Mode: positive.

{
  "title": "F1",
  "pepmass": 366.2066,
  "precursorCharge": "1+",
  "data": [[91.0547, 9, "C7H7+"], [105.0340, 59, "C7H5O+"], [105.0705, 35, "C8H9+"], [119.0860, 100, "C9H11+"], [153.0549, 24, "C8H9O3+"], [157.0889, 9], [165.0913, 10, "C10H13O2+"], [170.0960, 14], [172.0755, 12], [174.0913, 9], [213.0914, 51, "C14H13O2+"], [231.1019, 9, "C14H15O3+"], [249.1280, 25, "C18H17O+"], [277.1228, 24, "C19H17O2+ loss of C4H11NO"]]
}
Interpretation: Tentative composition C23H28NO3+. Retention 29.8 min.

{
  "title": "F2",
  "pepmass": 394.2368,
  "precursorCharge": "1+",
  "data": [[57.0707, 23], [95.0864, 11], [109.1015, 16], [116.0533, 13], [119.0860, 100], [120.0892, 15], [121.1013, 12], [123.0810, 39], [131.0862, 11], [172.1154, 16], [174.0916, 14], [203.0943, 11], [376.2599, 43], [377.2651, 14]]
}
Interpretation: By mass alone: 131.0862 C10H11+, 123.0810 C8H11O+, 121.1013 C9H13+, 119.0860 C9H11+, 109.1015 C8H13+, 95.0864 C7H11+, 57.0707 C4H9+. Retention 29.8 min.

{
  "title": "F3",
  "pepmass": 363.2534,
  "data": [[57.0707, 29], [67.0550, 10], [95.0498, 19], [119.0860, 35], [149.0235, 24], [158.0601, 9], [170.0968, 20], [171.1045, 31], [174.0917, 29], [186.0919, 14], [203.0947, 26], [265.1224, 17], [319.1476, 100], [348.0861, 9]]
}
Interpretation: Tentative composition C22H35O4+. Some main peaks are unassigned, so the spectrum may be mixed. Retention 29.8 min.

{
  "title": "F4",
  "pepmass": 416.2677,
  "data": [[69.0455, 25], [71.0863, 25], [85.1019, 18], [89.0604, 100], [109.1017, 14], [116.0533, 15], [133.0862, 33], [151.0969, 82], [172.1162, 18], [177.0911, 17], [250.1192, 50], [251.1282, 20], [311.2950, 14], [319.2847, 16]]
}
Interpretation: By mass alone: 109.1017 C8H13+, 89.0604 C4H9O2+, 85.1019 C6H13+, 71.0863 C5H11+, 69.0455 C3H5N2+. Often a marker: 89.0604 (polyethylene glycol unit); isomers are possible. Retention 29.8 min.

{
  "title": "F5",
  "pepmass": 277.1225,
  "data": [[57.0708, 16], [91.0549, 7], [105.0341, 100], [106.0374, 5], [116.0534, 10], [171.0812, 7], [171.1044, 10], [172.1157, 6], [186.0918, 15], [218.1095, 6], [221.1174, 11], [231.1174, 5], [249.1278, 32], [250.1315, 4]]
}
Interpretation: Mass differences fit CO to 249.1278. Ranked ion formulas (unconfirmed): C19H17O2+ 0.86; C11H21N2O4S+ 0.10. Assuming C19H17O2+: main product ions: 249.1278 C18H17O+, 231.1174 C18H15+, 171.0812 C12H11O+, 105.0341 C7H5O+, 91.0549 C7H7+, 57.0708 C4H9+. Retention 29.8 min.

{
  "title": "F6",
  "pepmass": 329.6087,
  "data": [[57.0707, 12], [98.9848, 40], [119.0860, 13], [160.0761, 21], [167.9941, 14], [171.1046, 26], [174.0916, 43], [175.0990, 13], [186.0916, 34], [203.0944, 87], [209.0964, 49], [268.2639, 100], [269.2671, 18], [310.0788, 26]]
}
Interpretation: By mass alone: 119.0860 C9H11+, 57.0707 C4H9+. Retention 29.8 min.

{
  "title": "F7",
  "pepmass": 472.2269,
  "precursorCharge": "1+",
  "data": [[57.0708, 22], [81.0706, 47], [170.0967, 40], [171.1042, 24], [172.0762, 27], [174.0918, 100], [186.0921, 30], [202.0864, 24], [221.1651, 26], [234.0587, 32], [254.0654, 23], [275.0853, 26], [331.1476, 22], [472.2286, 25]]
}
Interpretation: By mass alone: 81.0706 C6H9+, 57.0708 C4H9+. Retention 29.8 min.

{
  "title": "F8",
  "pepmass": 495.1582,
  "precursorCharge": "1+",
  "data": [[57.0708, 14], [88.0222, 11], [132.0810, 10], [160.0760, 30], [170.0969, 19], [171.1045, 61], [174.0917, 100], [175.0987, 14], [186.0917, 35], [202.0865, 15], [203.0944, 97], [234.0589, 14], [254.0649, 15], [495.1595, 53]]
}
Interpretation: By mass alone: 132.0810 C9H10N+, 57.0708 C4H9+. Retention 29.8 min.

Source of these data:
Source given for the study: environmental samples
Run details: method: amino acid targeted analysis; material: fracking fluid
Project: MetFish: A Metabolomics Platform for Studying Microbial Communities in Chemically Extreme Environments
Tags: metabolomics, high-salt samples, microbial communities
